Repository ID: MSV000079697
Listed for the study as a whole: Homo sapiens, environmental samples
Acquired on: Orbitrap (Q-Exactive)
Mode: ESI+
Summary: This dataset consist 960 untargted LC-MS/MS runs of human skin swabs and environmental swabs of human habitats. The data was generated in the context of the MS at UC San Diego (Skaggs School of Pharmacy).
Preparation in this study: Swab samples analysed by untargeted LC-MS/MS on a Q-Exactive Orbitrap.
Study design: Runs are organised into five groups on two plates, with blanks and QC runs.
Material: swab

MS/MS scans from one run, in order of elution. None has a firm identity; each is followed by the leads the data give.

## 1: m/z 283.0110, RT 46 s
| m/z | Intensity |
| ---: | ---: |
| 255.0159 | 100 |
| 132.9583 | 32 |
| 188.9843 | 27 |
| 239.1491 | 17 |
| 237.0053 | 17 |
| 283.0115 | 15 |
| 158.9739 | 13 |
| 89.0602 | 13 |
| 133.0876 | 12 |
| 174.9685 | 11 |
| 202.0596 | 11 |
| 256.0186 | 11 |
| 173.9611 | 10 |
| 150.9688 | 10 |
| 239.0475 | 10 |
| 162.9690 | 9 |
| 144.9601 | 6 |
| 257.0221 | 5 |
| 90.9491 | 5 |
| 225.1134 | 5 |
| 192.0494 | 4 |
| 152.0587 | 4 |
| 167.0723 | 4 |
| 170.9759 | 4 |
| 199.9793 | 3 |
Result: Precursor loses CO to 255.0159, CH2O2 to 237.0053, C5H8O4 to 150.9688. By mass alone: 89.0602 C4H9O2+.

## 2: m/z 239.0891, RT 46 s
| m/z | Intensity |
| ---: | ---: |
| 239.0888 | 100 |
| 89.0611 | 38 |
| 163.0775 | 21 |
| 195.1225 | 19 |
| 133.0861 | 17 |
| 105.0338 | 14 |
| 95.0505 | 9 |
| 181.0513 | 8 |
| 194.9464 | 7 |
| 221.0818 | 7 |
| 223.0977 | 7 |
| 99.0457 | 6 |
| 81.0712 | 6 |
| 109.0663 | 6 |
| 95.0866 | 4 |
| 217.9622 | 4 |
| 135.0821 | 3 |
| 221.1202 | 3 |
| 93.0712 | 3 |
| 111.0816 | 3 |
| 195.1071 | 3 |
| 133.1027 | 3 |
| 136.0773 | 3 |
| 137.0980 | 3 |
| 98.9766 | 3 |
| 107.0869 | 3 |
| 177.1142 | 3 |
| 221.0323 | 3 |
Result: Composition C10H16NaO5+; not identified further. A better scan would help confirm this.

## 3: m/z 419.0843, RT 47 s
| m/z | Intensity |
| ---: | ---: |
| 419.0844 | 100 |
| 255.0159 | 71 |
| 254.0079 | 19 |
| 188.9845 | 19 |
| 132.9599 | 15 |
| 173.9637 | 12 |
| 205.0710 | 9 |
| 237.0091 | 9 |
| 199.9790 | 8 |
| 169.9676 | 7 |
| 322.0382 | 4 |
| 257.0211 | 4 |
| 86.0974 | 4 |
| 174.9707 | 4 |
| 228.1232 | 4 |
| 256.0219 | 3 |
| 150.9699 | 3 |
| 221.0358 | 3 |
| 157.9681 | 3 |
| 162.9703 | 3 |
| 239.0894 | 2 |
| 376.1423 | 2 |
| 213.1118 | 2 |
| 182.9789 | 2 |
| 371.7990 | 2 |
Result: Ranked ion formulas (unconfirmed): C12H20N4NaO9S+ (90% of fragment height).

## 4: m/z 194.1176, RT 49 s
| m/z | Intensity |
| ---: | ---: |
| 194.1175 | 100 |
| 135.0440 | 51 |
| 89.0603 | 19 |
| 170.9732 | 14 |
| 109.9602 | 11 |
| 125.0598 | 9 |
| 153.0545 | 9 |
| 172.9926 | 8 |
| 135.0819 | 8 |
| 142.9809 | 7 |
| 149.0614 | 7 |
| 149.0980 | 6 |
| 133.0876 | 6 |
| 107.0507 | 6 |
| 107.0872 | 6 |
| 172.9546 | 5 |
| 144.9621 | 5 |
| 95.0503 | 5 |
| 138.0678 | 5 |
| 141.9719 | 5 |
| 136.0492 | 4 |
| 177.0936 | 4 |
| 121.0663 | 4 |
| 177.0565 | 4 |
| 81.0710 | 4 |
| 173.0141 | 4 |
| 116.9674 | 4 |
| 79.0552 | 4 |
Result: Composition C11H16NO2+; not identified further.

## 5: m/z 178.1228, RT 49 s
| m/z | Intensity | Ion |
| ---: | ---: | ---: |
| 178.1225 | 100 | C11H16NO+ precursor |
| 119.0493 | 50 | C8H7O+ |
| 97.0652 | 40 | C6H9O+ |
| 141.0910 | 30 |  |
| 91.0547 | 16 | C7H7+ |
| 147.0460 | 15 |  |
| 118.0466 | 8 |  |
| 161.0597 | 8 |  |
| 142.0943 | 8 |  |
| 120.0256 | 8 |  |
| 129.0326 | 6 |  |
| 81.0704 | 6 | C6H9+ |
| 98.0697 | 5 |  |
| 105.0706 | 5 | C8H9+ |
| 151.0763 | 5 |  |
| 95.0869 | 5 |  |
| 120.0542 | 4 |  |
| 123.0819 | 4 |  |
| 172.9547 | 4 |  |
| 155.9772 | 4 |  |
| 133.1029 | 4 |  |
| 149.0140 | 4 |  |
| 98.9857 | 4 |  |
| 137.0614 | 3 |  |
| 161.0984 | 3 |  |
| 95.0505 | 3 |  |
| 109.0662 | 3 |  |
| 175.0300 | 3 |  |
Result: Tentative composition C11H16NO+.

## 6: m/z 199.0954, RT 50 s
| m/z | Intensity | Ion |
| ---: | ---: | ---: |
| 140.0468 | 100 | C7H8O3+• |
| 95.0496 | 62 | C6H7O+ |
| 123.0442 | 50 | C7H7O2+ |
| 199.0976 | 47 | C10H15O4+ precursor |
| 139.0753 | 38 | C8H11O2+ |
| 129.0309 | 35 |  |
| 181.0858 | 33 | C10H13O3+ |
| 99.0445 | 33 | C5H7O2+ |
| 128.9525 | 30 |  |
| 155.0702 | 28 | C8H11O3+ |
| 135.0805 | 28 | C9H11O+ |
| 93.0714 | 22 |  |
| 153.0910 | 21 | C9H13O2+ |
| 111.0808 | 20 | C7H11O+ |
| 163.0776 | 19 |  |
| 109.0650 | 17 | C7H9O+ |
| 97.0662 | 17 |  |
| 146.9612 | 17 |  |
| 111.0445 | 16 | C6H7O2+ |
| 100.0762 | 14 |  |
| 107.0860 | 12 | C8H11+ |
| 99.0808 | 12 | C6H11O+ |
| 120.0258 | 12 |  |
| 83.0505 | 11 |  |
| 125.0963 | 11 |  |
| 121.0664 | 10 |  |
| 85.0290 | 10 | C4H5O2+ |
| 135.9473 | 10 |  |
Result: Tentative composition C10H15O4+. A better scan would help confirm this.

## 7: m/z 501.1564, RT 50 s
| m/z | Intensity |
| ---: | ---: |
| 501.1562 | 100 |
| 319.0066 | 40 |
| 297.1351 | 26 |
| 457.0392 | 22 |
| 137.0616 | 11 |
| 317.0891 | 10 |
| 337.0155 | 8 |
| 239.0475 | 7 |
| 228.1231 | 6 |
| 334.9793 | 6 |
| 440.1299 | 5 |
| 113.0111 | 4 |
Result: Composition C20H30NaO13+; not identified further. A better scan would help confirm this.

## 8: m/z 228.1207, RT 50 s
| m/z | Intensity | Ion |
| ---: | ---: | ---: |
| 228.1205 | 100 | C9H19NNaO4+ precursor |
| 183.1129 | 30 |  |
| 116.0708 | 25 | C5H10NO2+ |
| 118.0865 | 17 | C5H12NO2+ |
| 84.0449 | 17 | C4H6NO+ |
| 86.0969 | 16 | C5H12N+ |
| 167.0702 | 14 |  |
| 138.0931 | 3 |  |
| 155.1204 | 2 |  |
| 184.1185 | 1 |  |
| 187.0077 | 1 |  |
| 169.0883 | 1 |  |
| 123.0821 | 1 |  |
| 200.9210 | 1 |  |
| 109.0663 | 1 |  |
| 109.1022 | 1 |  |
| 99.0451 | 1 |  |
| 193.0873 | 1 |  |
| 95.0870 | 1 |  |
| 186.0025 | 1 |  |
| 205.0184 | 1 |  |
Result: Composition C9H19NNaO4+; not identified further. Another ion of the same compound would help confirm this.

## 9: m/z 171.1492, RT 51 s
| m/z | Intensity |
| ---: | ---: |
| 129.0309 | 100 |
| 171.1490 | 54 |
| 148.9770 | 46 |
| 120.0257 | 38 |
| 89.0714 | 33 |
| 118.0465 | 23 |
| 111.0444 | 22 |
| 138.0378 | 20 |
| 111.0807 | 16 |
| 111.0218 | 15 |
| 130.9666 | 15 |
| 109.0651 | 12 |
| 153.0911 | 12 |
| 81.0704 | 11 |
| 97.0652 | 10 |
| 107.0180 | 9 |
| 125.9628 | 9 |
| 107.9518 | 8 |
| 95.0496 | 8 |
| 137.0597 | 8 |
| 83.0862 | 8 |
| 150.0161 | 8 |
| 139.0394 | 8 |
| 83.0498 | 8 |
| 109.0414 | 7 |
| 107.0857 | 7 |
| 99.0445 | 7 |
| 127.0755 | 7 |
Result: C9H19N2O+; most likely C9H18N2O as [M+H]+. No structure assigned. Much of the strong signal is not assigned to this ion.

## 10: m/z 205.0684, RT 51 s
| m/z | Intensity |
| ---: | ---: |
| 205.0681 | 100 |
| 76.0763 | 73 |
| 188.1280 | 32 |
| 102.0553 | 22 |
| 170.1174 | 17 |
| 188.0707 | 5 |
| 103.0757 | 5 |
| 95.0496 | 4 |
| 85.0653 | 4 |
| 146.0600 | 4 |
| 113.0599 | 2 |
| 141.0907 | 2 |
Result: Composition C6H14NaO6+; not identified further. Another ion of the same compound would help confirm this. Much of the strong signal is not assigned to this ion.

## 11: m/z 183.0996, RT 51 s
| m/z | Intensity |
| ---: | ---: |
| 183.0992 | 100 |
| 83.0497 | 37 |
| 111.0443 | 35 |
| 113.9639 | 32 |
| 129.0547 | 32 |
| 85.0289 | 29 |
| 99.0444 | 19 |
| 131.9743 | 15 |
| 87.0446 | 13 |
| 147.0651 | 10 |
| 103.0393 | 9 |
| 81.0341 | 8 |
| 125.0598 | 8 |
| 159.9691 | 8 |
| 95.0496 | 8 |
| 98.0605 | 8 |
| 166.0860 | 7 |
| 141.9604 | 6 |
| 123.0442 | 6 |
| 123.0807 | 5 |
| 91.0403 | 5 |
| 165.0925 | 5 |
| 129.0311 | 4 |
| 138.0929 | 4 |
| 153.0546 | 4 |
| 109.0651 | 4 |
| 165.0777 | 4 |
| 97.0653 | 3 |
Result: Tentative composition C6H11N6O+. Much of the strong signal is not assigned to this ion.

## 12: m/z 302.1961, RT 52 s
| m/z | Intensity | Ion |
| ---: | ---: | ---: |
| 102.0917 | 100 | C5H12NO+ |
| 302.1957 | 68 | C15H28NO5+ precursor |
| 123.1169 | 26 | C9H15+ |
| 151.0390 | 11 | C8H7O3+ |
| 103.0950 | 6 |  |
| 86.0970 | 6 | C5H12N+ |
| 202.0600 | 5 |  |
| 81.0712 | 4 |  |
| 84.0814 | 4 | C5H10N+ tetrahydropyridinium (piperidine type) |
| 123.0442 | 4 | C7H7O2+ |
| 128.1072 | 4 |  |
| 137.0612 | 3 |  |
| 124.1218 | 3 |  |
Result: [M+H]+ of C15H27NO5, probably CC1(C)CC(OC(=O)CCC(=O)O)CC(C)(C)N1CCO.
Structure candidates for C15H27NO5 [M+H]+, most likely first: CC1(C)CC(OC(=O)CCC(=O)O)CC(C)(C)N1CCO (71%); none of these (29%)

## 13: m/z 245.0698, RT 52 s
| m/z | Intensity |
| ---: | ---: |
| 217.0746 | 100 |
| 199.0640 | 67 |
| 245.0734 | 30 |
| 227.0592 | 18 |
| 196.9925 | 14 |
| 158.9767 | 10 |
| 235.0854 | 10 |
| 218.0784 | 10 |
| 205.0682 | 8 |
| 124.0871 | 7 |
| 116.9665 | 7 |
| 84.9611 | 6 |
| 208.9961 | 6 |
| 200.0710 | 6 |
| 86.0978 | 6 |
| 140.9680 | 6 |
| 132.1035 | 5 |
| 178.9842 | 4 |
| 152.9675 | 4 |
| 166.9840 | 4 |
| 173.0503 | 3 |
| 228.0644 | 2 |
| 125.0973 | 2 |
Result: Reads as metal adduct ion.

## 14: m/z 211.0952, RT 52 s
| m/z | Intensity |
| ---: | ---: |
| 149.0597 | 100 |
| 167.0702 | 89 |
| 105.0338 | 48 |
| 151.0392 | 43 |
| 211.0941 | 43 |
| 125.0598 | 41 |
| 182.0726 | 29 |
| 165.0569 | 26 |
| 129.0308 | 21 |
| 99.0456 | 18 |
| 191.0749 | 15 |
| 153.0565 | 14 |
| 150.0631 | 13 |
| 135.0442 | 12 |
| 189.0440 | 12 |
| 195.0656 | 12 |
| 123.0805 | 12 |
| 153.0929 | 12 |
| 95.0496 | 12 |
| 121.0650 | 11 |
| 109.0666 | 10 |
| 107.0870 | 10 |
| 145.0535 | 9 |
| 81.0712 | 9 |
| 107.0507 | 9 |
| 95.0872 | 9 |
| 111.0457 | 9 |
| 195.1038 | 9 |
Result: Tentative composition C9H16NaO4+. A better scan would help confirm this.

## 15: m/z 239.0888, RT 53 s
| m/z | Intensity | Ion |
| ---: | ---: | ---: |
| 239.0884 | 100 | C10H16NaO5+ precursor |
| 89.0602 | 61 | C4H9O2+ |
| 163.0752 | 30 | C10H11O2+ |
| 133.0860 | 28 | C6H13O3+ |
| 105.0338 | 27 | C7H5O+ |
| 195.1228 | 24 |  |
| 95.0505 | 16 |  |
| 99.0456 | 13 |  |
| 111.0821 | 12 |  |
| 221.0829 | 12 |  |
| 194.9461 | 11 |  |
| 109.0662 | 11 |  |
| 167.0729 | 9 |  |
| 123.0815 | 9 |  |
| 107.0866 | 9 | C8H11+ |
| 223.0469 | 6 |  |
| 179.1083 | 6 |  |
| 217.9619 | 5 |  |
| 95.0866 | 5 | C7H11+ |
| 223.0977 | 5 |  |
| 217.0770 | 5 |  |
| 165.0927 | 5 |  |
| 179.0714 | 5 | C10H11O3+ |
| 157.0509 | 5 |  |
| 98.9763 | 5 |  |
| 221.1191 | 5 |  |
| 81.0709 | 5 | C6H9+ |
| 199.0661 | 5 |  |
Result: C10H16NaO5+; most likely C10H16O5 as [M+Na]+. No structure assigned. A better scan would help confirm this.

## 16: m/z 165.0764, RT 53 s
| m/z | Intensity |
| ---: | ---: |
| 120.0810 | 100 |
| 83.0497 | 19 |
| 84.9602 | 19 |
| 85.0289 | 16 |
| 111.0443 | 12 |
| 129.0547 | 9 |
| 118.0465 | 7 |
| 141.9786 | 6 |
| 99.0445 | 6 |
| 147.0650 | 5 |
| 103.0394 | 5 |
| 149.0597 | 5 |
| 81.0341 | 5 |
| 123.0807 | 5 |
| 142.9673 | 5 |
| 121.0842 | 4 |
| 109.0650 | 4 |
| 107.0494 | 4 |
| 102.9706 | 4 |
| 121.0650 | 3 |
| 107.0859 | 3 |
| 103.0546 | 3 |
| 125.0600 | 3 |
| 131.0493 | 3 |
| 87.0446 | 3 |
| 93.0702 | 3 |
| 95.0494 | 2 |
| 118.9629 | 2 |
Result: Precursor loses 3 H2O to 111.0443. By mass alone: 103.0394 C4H7O3+, 99.0445 C5H7O2+.

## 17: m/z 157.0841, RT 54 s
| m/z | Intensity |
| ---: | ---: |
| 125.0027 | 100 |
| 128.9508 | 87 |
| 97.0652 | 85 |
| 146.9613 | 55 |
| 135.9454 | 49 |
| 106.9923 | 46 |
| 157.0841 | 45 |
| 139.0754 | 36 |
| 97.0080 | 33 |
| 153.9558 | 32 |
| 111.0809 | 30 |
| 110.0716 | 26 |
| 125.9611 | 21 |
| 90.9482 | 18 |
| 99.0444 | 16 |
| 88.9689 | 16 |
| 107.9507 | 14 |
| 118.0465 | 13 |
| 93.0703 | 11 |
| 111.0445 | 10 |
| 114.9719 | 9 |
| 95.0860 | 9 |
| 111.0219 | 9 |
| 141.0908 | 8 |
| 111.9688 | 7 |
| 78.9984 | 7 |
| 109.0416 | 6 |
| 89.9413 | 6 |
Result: Tentative composition C6H14NaO3+. This spectrum alone may not be enough to confirm it. Much of the strong signal is not assigned to this ion.

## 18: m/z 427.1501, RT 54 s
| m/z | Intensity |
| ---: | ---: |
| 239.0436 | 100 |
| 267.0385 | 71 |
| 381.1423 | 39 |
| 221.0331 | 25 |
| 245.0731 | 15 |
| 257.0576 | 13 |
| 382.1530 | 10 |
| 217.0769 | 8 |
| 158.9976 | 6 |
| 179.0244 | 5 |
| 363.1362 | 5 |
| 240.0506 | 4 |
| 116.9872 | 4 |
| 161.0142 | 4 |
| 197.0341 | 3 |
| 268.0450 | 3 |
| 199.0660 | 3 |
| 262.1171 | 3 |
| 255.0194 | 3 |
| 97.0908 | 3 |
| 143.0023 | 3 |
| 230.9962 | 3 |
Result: Reads as iron adduct ion (FeC16H32N2O6Na+).

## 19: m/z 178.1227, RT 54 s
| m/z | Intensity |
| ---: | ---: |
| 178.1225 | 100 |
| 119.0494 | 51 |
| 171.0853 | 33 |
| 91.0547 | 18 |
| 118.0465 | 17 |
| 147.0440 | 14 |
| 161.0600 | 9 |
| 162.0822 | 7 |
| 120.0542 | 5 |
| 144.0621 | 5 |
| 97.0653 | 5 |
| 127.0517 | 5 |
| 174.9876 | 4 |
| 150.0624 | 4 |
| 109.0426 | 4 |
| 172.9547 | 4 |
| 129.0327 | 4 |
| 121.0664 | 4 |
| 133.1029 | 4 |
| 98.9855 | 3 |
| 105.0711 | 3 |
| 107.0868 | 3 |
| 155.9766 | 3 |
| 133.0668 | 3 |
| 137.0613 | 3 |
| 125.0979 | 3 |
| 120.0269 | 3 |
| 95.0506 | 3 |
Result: Composition C11H16NO+; not identified further.
